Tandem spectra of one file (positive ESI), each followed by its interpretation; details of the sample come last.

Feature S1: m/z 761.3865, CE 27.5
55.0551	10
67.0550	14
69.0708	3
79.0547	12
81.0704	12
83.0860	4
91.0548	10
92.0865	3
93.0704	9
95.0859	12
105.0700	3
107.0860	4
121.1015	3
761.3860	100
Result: Fragments with one fitting formula: 121.1015 C9H13+, 107.0860 C8H11+, 105.0700 C8H9+, 95.0859 C7H11+, 93.0704 C7H9+, 91.0548 C7H7+, 83.0860 C6H11+, 81.0704 C6H9+, 79.0547 C6H7+. Often a marker: 91.0548 (benzyl or tropylium); isomers are possible.

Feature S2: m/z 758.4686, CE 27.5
55.0550	21 C4H7+
67.0549	56 C5H7+
69.0706	24 C5H9+
79.0548	43 C6H7+
81.0704	100 C6H9+
91.0547	29 C7H7+
93.0703	51 C7H9+
95.0858	25 C7H11+
105.0702	27 C8H9+
107.0858	31 C8H11+
269.1743	44 C15H25O4+
275.1999	27 C18H27O2+
543.3671	63
561.3780	50 C33H53O7+
Result: Tentative composition C39H68NO13+.

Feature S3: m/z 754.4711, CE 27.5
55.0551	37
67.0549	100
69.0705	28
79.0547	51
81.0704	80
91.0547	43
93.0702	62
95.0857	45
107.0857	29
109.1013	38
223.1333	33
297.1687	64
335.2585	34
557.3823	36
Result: Ranked ion formulas (unconfirmed): C40H68NO12+ (88% of fragment height). Fragments with one fitting formula: 109.1013 C8H13+, 107.0857 C8H11+, 95.0857 C7H11+, 93.0702 C7H9+, 91.0547 C7H7+, 81.0704 C6H9+, 79.0547 C6H7+, 69.0705 C5H9+, 67.0549 C5H7+. Often a marker: 91.0547 (benzyl or tropylium); isomers are possible.

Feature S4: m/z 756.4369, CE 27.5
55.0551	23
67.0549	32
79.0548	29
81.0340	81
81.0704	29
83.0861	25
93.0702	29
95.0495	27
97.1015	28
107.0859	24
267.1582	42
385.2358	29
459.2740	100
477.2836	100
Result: Fragments with one fitting formula: 107.0859 C8H11+, 97.1015 C7H13+, 95.0495 C6H7O+, 93.0702 C7H9+, 83.0861 C6H11+, 81.0704 C6H9+, 81.0340 C5H5O+, 79.0548 C6H7+, 67.0549 C5H7+.

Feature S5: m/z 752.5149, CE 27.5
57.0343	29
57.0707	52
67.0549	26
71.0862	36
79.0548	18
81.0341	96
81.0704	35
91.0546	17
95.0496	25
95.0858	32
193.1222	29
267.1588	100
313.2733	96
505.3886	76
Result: Ranked ion formulas (unconfirmed): C38H74NO13+ (75% of fragment height). Fragments with one fitting formula: 95.0858 C7H11+, 95.0496 C6H7O+, 91.0546 C7H7+, 81.0704 C6H9+, 81.0341 C5H5O+, 79.0548 C6H7+, 71.0862 C5H11+, 67.0549 C5H7+. Often a marker: 91.0546 (benzyl or tropylium); isomers are possible.

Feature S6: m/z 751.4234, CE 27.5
61.0291	7 C2H5O2+
67.0549	10 C5H7+
79.0548	8 C6H7+
81.0341	9 C5H5O+
81.0704	14 C6H9+
85.0288	6 C4H5O2+
91.0545	7 C7H7+
93.0702	8 C7H9+
95.0859	7 C7H11+
97.0288	6 C5H5O2+
255.1201	6 C11H20NaO5+
473.1989	13 C20H34NaO11+
519.2932	6 C27H44NaO8+
751.4219	100 C38H64NaO13+ precursor
Result: C38H64NaO13+; most likely C38H64O13 as [M+Na]+. No structure assigned.

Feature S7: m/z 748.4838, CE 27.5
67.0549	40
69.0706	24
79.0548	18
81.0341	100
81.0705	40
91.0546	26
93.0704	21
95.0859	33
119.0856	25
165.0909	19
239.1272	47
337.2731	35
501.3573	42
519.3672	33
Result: Fragments with one fitting formula: 119.0856 C9H11+, 95.0859 C7H11+, 93.0704 C7H9+, 91.0546 C7H7+, 81.0705 C6H9+, 81.0341 C5H5O+, 79.0548 C6H7+, 67.0549 C5H7+. Often a marker: 91.0546 (benzyl or tropylium); isomers are possible.

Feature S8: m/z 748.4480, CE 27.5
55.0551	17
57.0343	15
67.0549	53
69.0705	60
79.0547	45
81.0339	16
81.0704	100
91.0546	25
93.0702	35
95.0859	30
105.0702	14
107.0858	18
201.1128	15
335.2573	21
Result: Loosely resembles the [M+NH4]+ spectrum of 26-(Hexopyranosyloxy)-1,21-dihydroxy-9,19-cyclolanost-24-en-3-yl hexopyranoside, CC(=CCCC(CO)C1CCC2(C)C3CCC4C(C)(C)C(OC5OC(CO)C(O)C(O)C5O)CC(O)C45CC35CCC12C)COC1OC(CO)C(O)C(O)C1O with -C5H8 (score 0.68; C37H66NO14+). Ranked ion formulas (unconfirmed): C37H66NO14+ (92% of fragment height). Fragments with one fitting formula: 107.0858 C8H11+, 105.0702 C8H9+, 95.0859 C7H11+, 93.0702 C7H9+, 91.0546 C7H7+, 81.0704 C6H9+, 81.0339 C5H5O+, 79.0547 C6H7+, 69.0705 C5H9+, 67.0549 C5H7+. Often a marker: 91.0546 (benzyl or tropylium); isomers are possible.

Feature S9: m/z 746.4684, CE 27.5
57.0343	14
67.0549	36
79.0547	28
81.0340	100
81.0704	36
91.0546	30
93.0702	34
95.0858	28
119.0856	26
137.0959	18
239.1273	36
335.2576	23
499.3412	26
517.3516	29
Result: Fragments with one fitting formula: 137.0959 C9H13O+, 119.0856 C9H11+, 95.0858 C7H11+, 93.0702 C7H9+, 91.0546 C7H7+, 81.0704 C6H9+, 81.0340 C5H5O+, 79.0547 C6H7+, 67.0549 C5H7+. Often a marker: 91.0546 (benzyl or tropylium); isomers are possible.

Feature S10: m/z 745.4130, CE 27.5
61.0292	7 C2H5O2+
67.0549	6 C5H7+
69.0342	5 C4H5O+
73.0290	5 C3H5O2+
79.0548	6 C6H7+
81.0704	6 C6H9+
85.0290	6 C4H5O2+
93.0702	6 C7H9+
95.0857	6 C7H11+
97.0288	5 C5H5O2+
249.1093	14 C12H18NaO4+
467.1886	6 C21H32NaO10+
519.2928	8 C27H44NaO8+
745.4120	100 C39H62NaO12+ precursor
Result: C39H62NaO12+; most likely C39H62O12 as [M+Na]+. No structure assigned.

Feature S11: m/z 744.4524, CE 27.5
67.0549	77 C5H7+
79.0548	83 C6H7+
81.0704	80 C6H9+
91.0546	49 C7H7+
93.0702	100 C7H9+
95.0859	49 C7H11+
105.0701	29 C8H9+
107.0859	40 C8H11+
121.1012	93 C9H13+
131.0855	40 C10H11+
149.0959	26 C10H13O+
287.1483	79 C14H23O6+
335.2572	86 C21H35O3+
547.3624	33 C32H51O7+
Result: C38H66NO13+; most likely C38H62O13 as [M+NH4]+. No structure assigned.

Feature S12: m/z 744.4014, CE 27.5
67.0549	100 C5H7+
79.0547	51 C6H7+
81.0704	94 C6H9+
91.0545	42 C7H7+
93.0702	67 C7H9+
107.0857	49 C8H11+
109.1014	90 C8H13+
119.0856	36 C9H11+
133.1012	40 C10H13+
173.1170	37 C9H17O3+
229.1432	86 C12H21O4+
269.1743	81 C15H25O4+
349.2368	92 C21H33O4+
367.2476	70 C21H35O5+
Result: C33H62NO17+; most likely C33H58O17 as [M+NH4]+. No structure assigned.

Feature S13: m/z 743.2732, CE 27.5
383.1306	100 C16H24NaO9+
384.1354	1
Result: Tentative composition C32H48NaO18+.

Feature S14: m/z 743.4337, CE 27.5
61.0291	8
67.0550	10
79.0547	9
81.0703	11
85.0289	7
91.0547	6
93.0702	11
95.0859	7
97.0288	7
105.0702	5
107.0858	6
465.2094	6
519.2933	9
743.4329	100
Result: Fragments with one fitting formula: 107.0858 C8H11+, 105.0702 C8H9+, 97.0288 C5H5O2+, 95.0859 C7H11+, 93.0702 C7H9+, 91.0547 C7H7+, 85.0289 C4H5O2+, 81.0703 C6H9+, 79.0547 C6H7+, 61.0291 C2H5O2+. Often a marker: 91.0547 (benzyl or tropylium); isomers are possible.

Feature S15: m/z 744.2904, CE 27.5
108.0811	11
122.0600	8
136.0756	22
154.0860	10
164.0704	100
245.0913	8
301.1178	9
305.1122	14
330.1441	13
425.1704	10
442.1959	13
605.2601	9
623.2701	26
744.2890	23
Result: Fragments with one fitting formula: 154.0860 C8H12NO2+, 136.0756 C8H10NO+, 122.0600 C7H8NO+, 108.0811 C7H10N+. Often a marker: 136.0756 (tyrosine immonium); isomers are possible.

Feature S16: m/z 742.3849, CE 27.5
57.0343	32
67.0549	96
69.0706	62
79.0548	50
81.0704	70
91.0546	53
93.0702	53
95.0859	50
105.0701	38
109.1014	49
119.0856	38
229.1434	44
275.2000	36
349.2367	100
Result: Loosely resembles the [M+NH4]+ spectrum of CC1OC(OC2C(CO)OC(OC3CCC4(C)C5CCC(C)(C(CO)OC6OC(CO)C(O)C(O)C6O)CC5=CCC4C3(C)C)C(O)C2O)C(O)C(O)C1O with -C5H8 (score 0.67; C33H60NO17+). Ranked ion formulas (unconfirmed): C33H60NO17+ (88% of fragment height). The first would be C33H56O17 as [M+NH4]+. Under C33H60NO17+: peaks explained: 349.2367 C21H33O4+, 275.2000 C18H27O2+, 229.1434 C12H21O4+, 119.0856 C9H11+, 109.1014 C8H13+, 105.0701 C8H9+, 95.0859 C7H11+, 93.0702 C7H9+, 91.0546 C7H7+, 81.0704 C6H9+, 79.0548 C6H7+, 69.0706 C5H9+, 67.0549 C5H7+, 57.0343 C3H5O+.

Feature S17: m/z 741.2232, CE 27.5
85.0289	12 C4H5O2+
121.0285	8 C7H5O2+
283.0594	31 C16H11O5+
284.0672	26 C16H12O5+•
295.0593	11 C17H11O5+
313.0701	100 C17H13O6+
323.0905	6 C19H15O5+
337.0700	16 C19H13O6+
397.0911	14 C21H17O8+
415.1018	15 C21H19O9+
433.1124	19 C21H21O10+
459.1277	7 C23H23O10+
579.1695	13 C27H31O14+
595.1654	8 C27H31O15+
Result: [M+H]+ of C33H40O19; a weak lead is 7-O-[alpha-rhamnosyl-(1->2)-glucosyl]isovitexin, CC1OC(OC2C(Oc3cc4oc(-c5ccc(O)cc5)cc(=O)c4c(O)c3C3OC(CO)C(O)C(O)C3O)OC(CO)C(O)C2O)C(O)C(O)C1O or something close to it.
Candidates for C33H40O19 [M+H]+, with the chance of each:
  20% 7-O-[alpha-rhamnosyl-(1->2)-glucosyl]isovitexin, CC1OC(OC2C(Oc3cc4oc(-c5ccc(O)cc5)cc(=O)c4c(O)c3C3OC(CO)C(O)C(O)C3O)OC(CO)C(O)C2O)C(O)C(O)C1O
  4% CC1OC(OCC2OC(Oc3cc4oc(-c5ccc(O)cc5)cc(=O)c4c(O)c3C3OC(CO)C(O)C(O)C3O)C(O)C(O)C2O)C(O)C(O)C1O
  76% something else

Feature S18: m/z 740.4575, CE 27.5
67.0549	60 C5H7+
79.0548	54 C6H7+
81.0704	61 C6H9+
93.0702	75 C7H9+
95.0858	71 C7H11+
107.0858	47 C8H11+
121.1012	25 C9H13+
135.1167	65 C10H15+
145.1012	33 C11H13+
163.1115	62 C11H15O+
227.1274	52 C12H19O4+
283.1537	45 C15H23O5+
335.2575	100 C21H35O3+
543.3672	92 C33H51O6+
Result: Tentative composition C39H66NO12+.

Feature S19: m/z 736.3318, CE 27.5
91.0547	3
137.0596	47 C8H9O2+
151.0753	12 C9H11O2+
161.0595	3
163.0753	4
175.0750	6 C11H11O2+
177.0908	100 C11H13O2+
195.1017	3
221.1169	10 C13H17O3+
265.0855	7 C17H13O3+
279.1012	4
285.1118	4
297.1115	5 C18H17O4+
311.1271	10 C19H19O4+
Result: Tentative composition C40H50NO12+.

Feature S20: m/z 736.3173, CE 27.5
129.0698	15 C10H9+
131.0854	13 C10H11+
137.0595	13 C8H9O2+
141.0697	10 C11H9+
147.0438	4 C9H7O2+
157.0647	13 C11H9O+
159.0802	10 C11H11O+
169.0646	5 C12H9O+
174.0673	23 C11H10O2+•
175.0752	5 C11H11O2+
186.0670	6
189.0906	44 C12H13O2+
201.0907	18 C13H13O2+
219.1012	100 C13H15O3+
Result: C36H50NO15+; most likely C36H46O15 as [M+NH4]+. No structure assigned. Class: Lignan glycosides.

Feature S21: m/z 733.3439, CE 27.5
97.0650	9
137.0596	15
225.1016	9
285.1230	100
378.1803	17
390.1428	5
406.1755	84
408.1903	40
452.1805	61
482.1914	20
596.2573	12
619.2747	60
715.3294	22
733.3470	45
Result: Ranked ion formulas (unconfirmed): C39H49N4O10+ (90% of fragment height). Fragments with one fitting formula: 97.0650 C6H9O+.

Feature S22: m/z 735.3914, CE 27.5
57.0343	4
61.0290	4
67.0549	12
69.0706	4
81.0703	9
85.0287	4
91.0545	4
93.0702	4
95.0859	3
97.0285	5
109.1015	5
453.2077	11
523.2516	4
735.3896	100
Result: Ranked ion formulas (unconfirmed): C34H59N2O15+ (87% of fragment height). Fragments with one fitting formula: 109.1015 C8H13+, 97.0285 C5H5O2+, 95.0859 C7H11+, 93.0702 C7H9+, 91.0545 C7H7+, 85.0287 C4H5O2+, 81.0703 C6H9+, 69.0706 C5H9+, 67.0549 C5H7+, 61.0290 C2H5O2+. Often a marker: 91.0545 (benzyl or tropylium); isomers are possible.

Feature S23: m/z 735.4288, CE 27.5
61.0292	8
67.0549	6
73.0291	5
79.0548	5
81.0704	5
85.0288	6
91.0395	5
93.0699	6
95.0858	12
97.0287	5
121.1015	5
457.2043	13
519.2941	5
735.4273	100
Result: Fragments with one fitting formula: 121.1015 C9H13+, 97.0287 C5H5O2+, 95.0858 C7H11+, 93.0699 C7H9+, 91.0395 C3H7O3+, 85.0288 C4H5O2+, 81.0704 C6H9+, 79.0548 C6H7+, 73.0291 C3H5O2+, 67.0549 C5H7+.

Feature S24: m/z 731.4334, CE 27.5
61.0291	6 C2H5O2+
67.0549	6 C5H7+
69.0341	3 C4H5O+
73.0290	5 C3H5O2+
79.0548	5 C6H7+
81.0704	8 C6H9+
85.0288	6 C4H5O2+
91.0394	4 C3H7O3+
93.0703	6 C7H9+
95.0859	5 C7H11+
97.0287	5 C5H5O2+
453.2094	4 C21H34NaO9+
519.2922	7 C27H44NaO8+
731.4324	100 C39H64NaO11+ precursor
Result: C39H64NaO11+; most likely C39H64O11 as [M+Na]+. No structure assigned.

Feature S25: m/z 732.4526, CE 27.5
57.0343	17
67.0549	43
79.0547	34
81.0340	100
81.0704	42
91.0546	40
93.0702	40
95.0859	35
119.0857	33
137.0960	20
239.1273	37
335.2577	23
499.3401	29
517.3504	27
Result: Fragments with one fitting formula: 137.0960 C9H13O+, 119.0857 C9H11+, 95.0859 C7H11+, 93.0702 C7H9+, 91.0546 C7H7+, 81.0704 C6H9+, 81.0340 C5H5O+, 79.0547 C6H7+, 67.0549 C5H7+. Often a marker: 91.0546 (benzyl or tropylium); isomers are possible.

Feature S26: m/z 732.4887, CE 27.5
55.0551	17 C4H7+
67.0549	50 C5H7+
69.0706	17 C5H9+
79.0547	21 C6H7+
81.0704	42 C6H9+
91.0548	10 C7H7+
93.0701	23 C7H9+
95.0859	100 C7H11+
107.0861	9 C8H11+
121.1011	14 C9H13+
273.1702	10 C14H25O5+
337.2731	11 C21H37O3+
477.3562	58 C29H49O5+
535.3977	37 C32H55O6+
Result: C38H70NO12+; most likely C38H66O12 as [M+NH4]+. No structure assigned.

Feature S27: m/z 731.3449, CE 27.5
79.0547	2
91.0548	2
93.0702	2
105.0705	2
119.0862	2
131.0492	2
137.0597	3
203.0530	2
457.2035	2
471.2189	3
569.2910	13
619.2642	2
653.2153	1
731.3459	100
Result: Mass differences fit C6H10O5 to 569.2910. Fragments with one fitting formula: 119.0862 C9H11+, 105.0705 C8H9+, 93.0702 C7H9+, 91.0548 C7H7+, 79.0547 C6H7+. Often a marker: 91.0548 (benzyl or tropylium); isomers are possible.

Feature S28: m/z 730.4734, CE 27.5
67.0550	71 C5H7+
71.0498	24 C4H7O+
79.0548	58 C6H7+
81.0704	100 C6H9+
91.0547	38 C7H7+
93.0703	66 C7H9+
95.0860	31 C7H11+
105.0702	19 C8H9+
107.0857	19 C8H11+
121.1011	26 C9H13+
133.1010	21 C10H13+
307.2264	27 C19H31O3+
475.3411	75 C29H47O5+
533.3829	80 C32H53O6+
Result: C38H68NO12+; most likely C38H64O12 as [M+NH4]+. No structure assigned.

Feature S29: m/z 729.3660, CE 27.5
61.0291	8 C2H5O2+
67.0550	7 C5H7+
69.0342	6 C4H5O+
79.0547	8 C6H7+
81.0703	10 C6H9+
85.0288	12 C4H5O2+
91.0546	10 C7H7+
93.0702	8 C7H9+
97.0285	6 C5H5O2+
105.0698	7 C8H9+
283.1512	7 C13H24NaO5+
469.2035	14 C21H34NaO10+
501.2310	15 C22H38NaO11+
729.3658	100 C34H58NaO15+ precursor
Result: Tentative composition C34H58NaO15+.

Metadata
Study organism: Cycas revoluta
MS platform: Q Exactive
Project: Reference metabolome of Cycas revoluta, several tissues, redundant spectra removed
